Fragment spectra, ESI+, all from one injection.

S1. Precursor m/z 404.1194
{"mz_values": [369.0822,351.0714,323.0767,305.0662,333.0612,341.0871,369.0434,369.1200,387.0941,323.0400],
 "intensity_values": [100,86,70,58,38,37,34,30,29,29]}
Likely metal adduct ion. RT = 2.5 min

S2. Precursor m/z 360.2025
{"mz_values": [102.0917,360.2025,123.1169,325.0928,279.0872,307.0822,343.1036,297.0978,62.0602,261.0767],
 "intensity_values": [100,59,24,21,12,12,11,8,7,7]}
Likely formula C17H29NO7 ([M+H]+, ion C17H30NO7+). RT = 2.8 min.
Peaks:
  62.0602: C2H8NO+
  102.0917: C5H12NO+
  123.1169: C9H15+
  360.2025: precursor

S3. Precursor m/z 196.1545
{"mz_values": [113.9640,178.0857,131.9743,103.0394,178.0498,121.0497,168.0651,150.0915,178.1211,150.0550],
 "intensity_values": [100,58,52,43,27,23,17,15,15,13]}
Likely inorganic or metal-containing ion. A better scan would help confirm this. RT = 2.3 min

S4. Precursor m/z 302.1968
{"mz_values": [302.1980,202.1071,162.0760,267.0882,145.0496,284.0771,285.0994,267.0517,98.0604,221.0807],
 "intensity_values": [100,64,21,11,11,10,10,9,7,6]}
Tentative composition C15H28NO5+. RT = 2.4 min.
Peaks:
  98.0604: C5H8NO+
  145.0496: C6H9O4+ loss of C9H19NO
  162.0760: C6H12NO4+ loss of C9H16O
  202.1071: C9H16NO4+ loss of C6H12O
  302.1980: precursor
Candidates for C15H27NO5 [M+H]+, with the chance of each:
  29% CC1(C)CC(O)CC(C)(C)N1CCOC(=O)CCC(=O)O
  10% CC1(C)CC(O)CC(C)(C)N1CCOC(=O)CCOC=O
  61% something else

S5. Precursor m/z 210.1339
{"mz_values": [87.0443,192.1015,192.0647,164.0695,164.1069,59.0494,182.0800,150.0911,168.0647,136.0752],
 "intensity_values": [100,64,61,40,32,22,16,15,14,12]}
Tentative composition C8H20NO5+. RT = 3.0 min

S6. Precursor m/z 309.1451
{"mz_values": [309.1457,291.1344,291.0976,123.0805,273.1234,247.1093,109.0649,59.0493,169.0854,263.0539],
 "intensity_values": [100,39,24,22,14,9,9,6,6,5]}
Likely formula C15H20N2O5 ([M+H]+, ion C15H21N2O5+). RT = 2.6 min.
Peaks:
  59.0493: C3H7O+
  109.0649: C7H9O+
  123.0805: C8H11O+ loss of C7H10N2O4
  169.0854: C9H13O3+ loss of C6H8N2O2
  247.1093: C13H15N2O3+ loss of C2H6O2
  273.1234: C15H17N2O3+ loss of 2 H2O
  291.1344: C15H19N2O4+ loss of H2O
  309.1457: precursor

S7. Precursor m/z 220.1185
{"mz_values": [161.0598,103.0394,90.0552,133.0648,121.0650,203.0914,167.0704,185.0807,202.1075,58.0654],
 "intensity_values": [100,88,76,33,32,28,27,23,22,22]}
The ion is C9H18NO5+. RT = 2.5 min.
Peaks:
  58.0654: C3H8N+ loss of C6H10O5
  90.0552: C3H8NO2+ loss of C6H10O3
  103.0394: C4H7O3+ loss of C5H11NO2
  121.0650: C8H9O+ loss of CH9NO4
  167.0704: C9H11O3+ loss of 2 H2O + NH3
  185.0807: C9H13O4+ loss of H2O + NH3
  202.1075: C9H16NO4+ loss of H2O
  203.0914: C9H15O5+ loss of NH3

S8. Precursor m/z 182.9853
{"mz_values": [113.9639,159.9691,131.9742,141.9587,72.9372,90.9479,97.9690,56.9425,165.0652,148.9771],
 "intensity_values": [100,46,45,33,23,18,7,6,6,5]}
Likely inorganic or metal-containing ion. RT = 2.3 min

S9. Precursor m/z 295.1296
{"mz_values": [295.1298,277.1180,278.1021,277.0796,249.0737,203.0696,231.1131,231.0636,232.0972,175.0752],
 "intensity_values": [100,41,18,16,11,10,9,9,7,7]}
Likely formula C14H18N2O5 ([M+H]+, ion C14H19N2O5+). RT = 2.8 min.
Peaks:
  175.0752: C11H11O2+ loss of C3H8N2O3
  203.0696: C12H11O3+ loss of C2H8N2O2
  231.1131: C13H15N2O2+ loss of CH2O2 + H2O
  232.0972: C13H14NO3+ loss of CH5NO2
  277.1180: C14H17N2O4+ loss of H2O
  278.1021: C14H16NO5+ loss of NH3
  295.1298: precursor

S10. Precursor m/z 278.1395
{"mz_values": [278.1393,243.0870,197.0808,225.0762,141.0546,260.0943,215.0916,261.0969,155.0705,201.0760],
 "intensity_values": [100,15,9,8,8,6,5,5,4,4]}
Not annotated. RT = 2.7 min

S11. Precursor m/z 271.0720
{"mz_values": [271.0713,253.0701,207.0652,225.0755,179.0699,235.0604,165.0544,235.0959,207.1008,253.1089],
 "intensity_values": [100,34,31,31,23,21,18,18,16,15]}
Mass differences fit HCl to 235.0959. RT = 2.9 min

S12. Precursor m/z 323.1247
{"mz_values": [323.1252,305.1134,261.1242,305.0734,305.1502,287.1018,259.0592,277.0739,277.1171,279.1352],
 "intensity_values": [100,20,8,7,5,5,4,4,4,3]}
Tentative composition C15H19N2O6+. RT = 2.5 min.
Peaks:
  259.0592: C14H11O5+ loss of CH8N2O
  261.1242: C14H17N2O3+ loss of CH2O3
  277.1171: C14H17N2O4+ loss of CH2O2
  279.1352: C14H19N2O4+ loss of CO2
  287.1018: C15H15N2O4+ loss of 2 H2O
  305.1134: C15H17N2O5+ loss of H2O
  323.1252: precursor

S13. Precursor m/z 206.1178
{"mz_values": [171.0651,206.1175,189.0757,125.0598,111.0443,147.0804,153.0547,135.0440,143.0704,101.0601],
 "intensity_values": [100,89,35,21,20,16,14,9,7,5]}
Tentative composition C12H16NO2+. This spectrum alone may not be enough to confirm it. RT = 2.6 min

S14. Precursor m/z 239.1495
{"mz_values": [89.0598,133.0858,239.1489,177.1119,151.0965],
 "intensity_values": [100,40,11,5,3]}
[M+H]+ of C10H22O6, probably pentaethylene glycol, OCCOCCOCCOCCOCCO. Likely class: Organooxygen compounds. RT = 2.7 min.
Peaks:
  89.0598: C4H9O2+ loss of C6H14O4
  133.0858: C6H13O3+ loss of C4H10O3
  177.1119: C8H17O4+ loss of C2H6O2
  239.1489: precursor
Candidates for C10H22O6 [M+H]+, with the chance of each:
  90% pentaethylene glycol, OCCOCCOCCOCCOCCO
  10% something else

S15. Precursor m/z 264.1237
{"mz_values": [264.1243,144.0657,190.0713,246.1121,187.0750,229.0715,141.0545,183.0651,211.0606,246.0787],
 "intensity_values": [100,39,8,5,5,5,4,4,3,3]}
Likely formula C14H17NO4 ([M+H]+, ion C14H18NO4+). RT = 2.4 min.
Peaks:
  141.0545: C7H9O3+ loss of C7H9NO
  144.0657: C6H10NO3+ loss of C8H8O
  183.0651: C9H11O4+ loss of C5H7N
  187.0750: C12H11O2+ loss of C2H7NO2
  246.1121: C14H16NO3+ loss of H2O
  264.1243: precursor

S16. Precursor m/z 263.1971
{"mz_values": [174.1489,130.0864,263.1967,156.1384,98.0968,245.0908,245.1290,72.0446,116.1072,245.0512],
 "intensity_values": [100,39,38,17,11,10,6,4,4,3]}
Likely formula C12H26N2O4 ([M+H]+, ion C12H27N2O4+). RT = 2.6 min.
Peaks:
  72.0446: C3H6NO+ loss of C9H21NO3
  98.0968: C6H12N+ loss of C6H15NO4
  116.1072: C6H14NO+ loss of C6H13NO3
  130.0864: C6H12NO2+ loss of C6H15NO2
  156.1384: C9H18NO+ loss of C3H9NO3
  174.1489: C9H20NO2+ loss of C3H7NO2
  263.1967: precursor

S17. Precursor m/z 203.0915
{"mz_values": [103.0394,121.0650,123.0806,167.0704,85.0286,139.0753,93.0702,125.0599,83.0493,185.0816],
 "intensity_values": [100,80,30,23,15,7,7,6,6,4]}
The ion is C9H15O5+. A better scan would help confirm this. RT = 2.5 min.
Peaks:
  83.0493: C5H7O+ loss of C4H8O4
  85.0286: C4H5O2+ loss of C5H10O3
  93.0702: C7H9+ loss of C2H6O5
  103.0394: C4H7O3+ loss of C5H8O2
  121.0650: C8H9O+ loss of CH6O4
  123.0806: C8H11O+ loss of CH4O4
  125.0599: C7H9O2+ loss of C2H6O3
  139.0753: C8H11O2+ loss of CH2O2 + H2O
  167.0704: C9H11O3+ loss of 2 H2O
  185.0816: C9H13O4+ loss of H2O

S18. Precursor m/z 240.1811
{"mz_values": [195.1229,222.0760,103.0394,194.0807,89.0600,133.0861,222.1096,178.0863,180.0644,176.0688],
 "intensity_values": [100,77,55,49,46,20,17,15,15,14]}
The ion is C10H26NO5+. A better scan would help confirm this. RT = 2.5 min

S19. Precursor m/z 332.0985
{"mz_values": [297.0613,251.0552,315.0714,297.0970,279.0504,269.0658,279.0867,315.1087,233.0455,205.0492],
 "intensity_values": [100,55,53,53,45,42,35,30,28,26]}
Likely formula C13H14O9 ([M+NH4]+, ion C13H18NO9+). RT = 2.3 min.
Peaks:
  205.0492: C11H9O4+ loss of C2H9NO5
  233.0455: C12H9O5+ loss of CH9NO4
  251.0552: C12H11O6+ loss of CH7NO3
  269.0658: C12H13O7+ loss of CH5NO2
  279.0504: C13H11O7+ loss of 2 H2O + NH3
  297.0613: C13H13O8+ loss of H2O + NH3
  315.0714: C13H15O9+ loss of NH3

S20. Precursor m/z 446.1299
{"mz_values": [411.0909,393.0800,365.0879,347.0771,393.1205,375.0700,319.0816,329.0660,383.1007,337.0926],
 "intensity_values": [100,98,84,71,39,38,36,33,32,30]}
Tentative composition C18H24NO12+. RT = 2.7 min.
Peaks:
  319.0816: C16H15O7+ loss of C2H9NO5
  329.0660: C17H13O7+ loss of CH11NO5
  337.0926: C16H17O8+ loss of C2H7NO4
  347.0771: C17H15O8+ loss of CH9NO4
  365.0879: C17H17O9+ loss of CH7NO3
  375.0700: C18H15O9+ loss of H9NO3
  393.0800: C18H17O10+ loss of 2 H2O + NH3
  411.0909: C18H19O11+ loss of H2O + NH3

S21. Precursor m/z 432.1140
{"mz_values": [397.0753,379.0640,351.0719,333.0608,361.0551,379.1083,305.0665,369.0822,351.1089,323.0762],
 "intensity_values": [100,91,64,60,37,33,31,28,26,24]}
Likely formula C17H18O12 ([M+NH4]+, ion C17H22NO12+). RT = 2.5 min.
Peaks:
  305.0665: C15H13O7+ loss of C2H9NO5
  323.0762: C15H15O8+ loss of C2H7NO4
  333.0608: C16H13O8+ loss of CH9NO4
  351.0719: C16H15O9+ loss of CH7NO3
  361.0551: C17H13O9+ loss of H9NO3
  369.0822: C16H17O10+ loss of CH5NO2
  379.0640: C17H15O10+ loss of 2 H2O + NH3
  397.0753: C17H17O11+ loss of H2O + NH3

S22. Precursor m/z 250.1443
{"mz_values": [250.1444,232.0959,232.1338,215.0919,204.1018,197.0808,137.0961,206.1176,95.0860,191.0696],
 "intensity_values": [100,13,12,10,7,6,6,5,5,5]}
Tentative composition C14H20NO3+. RT = 2.6 min.
Peaks:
  95.0860: C7H11+ loss of C7H9NO3
  137.0961: C9H13O+ loss of C5H7NO2
  191.0696: C11H11O3+ loss of C3H9N
  204.1018: C12H14NO2+ loss of C2H6O
  206.1176: C12H16NO2+ loss of C2H4O
  232.1338: C14H18NO2+ loss of H2O
  250.1444: precursor

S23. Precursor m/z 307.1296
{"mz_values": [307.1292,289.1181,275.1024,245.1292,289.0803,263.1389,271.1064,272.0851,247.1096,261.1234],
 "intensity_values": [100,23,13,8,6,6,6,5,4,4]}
Likely formula C15H18N2O5 ([M+H]+, ion C15H19N2O5+). RT = 2.7 min.
Peaks:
  245.1292: C14H17N2O2+ loss of CH2O3
  247.1096: C13H15N2O3+ loss of C2H4O2
  261.1234: C14H17N2O3+ loss of CH2O2
  263.1389: C14H19N2O3+ loss of CO2
  271.1064: C15H15N2O3+ loss of 2 H2O
  275.1024: C14H15N2O4+ loss of CH4O
  289.1181: C15H17N2O4+ loss of H2O
  307.1292: precursor

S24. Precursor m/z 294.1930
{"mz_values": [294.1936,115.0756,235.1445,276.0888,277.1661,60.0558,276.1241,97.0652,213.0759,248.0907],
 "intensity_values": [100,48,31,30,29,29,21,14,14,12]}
Tentative composition C13H28NO6+. A better scan would help confirm this. RT = 2.9 min

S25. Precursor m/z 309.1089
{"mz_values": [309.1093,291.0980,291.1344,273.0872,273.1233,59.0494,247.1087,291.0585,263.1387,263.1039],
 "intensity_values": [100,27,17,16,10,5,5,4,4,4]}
Likely formula C14H16N2O6 ([M+H]+, ion C14H17N2O6+). RT = 2.3 min.
Peaks:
  59.0494: C3H7O+
  247.1087: C13H15N2O3+ loss of CH2O3
  263.1039: C13H15N2O4+ loss of CH2O2
  273.0872: C14H13N2O4+ loss of 2 H2O
  291.0980: C14H15N2O5+ loss of H2O
  309.1093: precursor

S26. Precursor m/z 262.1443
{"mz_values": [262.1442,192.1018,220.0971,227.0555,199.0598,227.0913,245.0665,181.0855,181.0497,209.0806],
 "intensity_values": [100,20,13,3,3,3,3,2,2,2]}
Mass differences fit C3H6 to 220.0971. Formula candidates: C15H20NO3+, score 0.72. Under C15H20NO3+: fragments: 220.0971 C12H14NO3+, 192.1018 C11H14NO2+, 181.0855 C10H13O3+. RT = 2.4 min

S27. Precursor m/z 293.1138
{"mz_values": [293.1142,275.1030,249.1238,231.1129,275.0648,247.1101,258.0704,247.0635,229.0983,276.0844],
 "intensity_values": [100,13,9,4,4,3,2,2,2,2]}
Likely formula C14H16N2O5 ([M+H]+, ion C14H17N2O5+). RT = 2.4 min.
Peaks:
  229.0983: C13H13N2O2+ loss of CH2O2 + H2O
  231.1129: C13H15N2O2+ loss of CH2O3
  249.1238: C13H17N2O3+ loss of CO2
  275.1030: C14H15N2O4+ loss of H2O
  293.1142: precursor

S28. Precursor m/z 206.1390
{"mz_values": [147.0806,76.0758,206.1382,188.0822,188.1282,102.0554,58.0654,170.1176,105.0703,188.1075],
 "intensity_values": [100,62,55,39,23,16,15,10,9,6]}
The ion is C9H20NO4+. RT = 2.6 min

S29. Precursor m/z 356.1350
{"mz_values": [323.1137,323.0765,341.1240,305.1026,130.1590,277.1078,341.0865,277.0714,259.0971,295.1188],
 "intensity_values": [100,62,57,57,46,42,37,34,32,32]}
Tentative composition C16H22NO8+. A better scan would help confirm this. RT = 3.0 min

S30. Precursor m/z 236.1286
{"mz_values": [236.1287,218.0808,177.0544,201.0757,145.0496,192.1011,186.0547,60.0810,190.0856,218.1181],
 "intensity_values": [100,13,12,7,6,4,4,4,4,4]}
The ion is C13H18NO3+. A better scan would help confirm this. RT = 2.4 min.
Peaks:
  60.0810: C3H10N+ loss of C10H8O3
  177.0544: C10H9O3+ loss of C3H9N
  190.0856: C11H12NO2+ loss of C2H6O
  192.1011: C11H14NO2+ loss of C2H4O
  218.1181: C13H16NO2+ loss of H2O
  236.1287: precursor
Candidates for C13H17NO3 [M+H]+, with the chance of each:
  9% Propylone, CCCNC(C)C(=O)c1ccc2c(c1)OCO2
  6% CCCNC(C)C(=O)c1ccc(C(=O)O)cc1 (in silico)
  85% something else

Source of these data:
Organism listed for the study: Cyanobacteria
Instrument: Q Exactive
Preparation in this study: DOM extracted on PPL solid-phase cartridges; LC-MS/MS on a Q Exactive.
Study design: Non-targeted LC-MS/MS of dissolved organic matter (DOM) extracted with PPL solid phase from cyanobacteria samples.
Material: dissolved organic matter PPL extract
Extract: PPL solid phase extraction
Project: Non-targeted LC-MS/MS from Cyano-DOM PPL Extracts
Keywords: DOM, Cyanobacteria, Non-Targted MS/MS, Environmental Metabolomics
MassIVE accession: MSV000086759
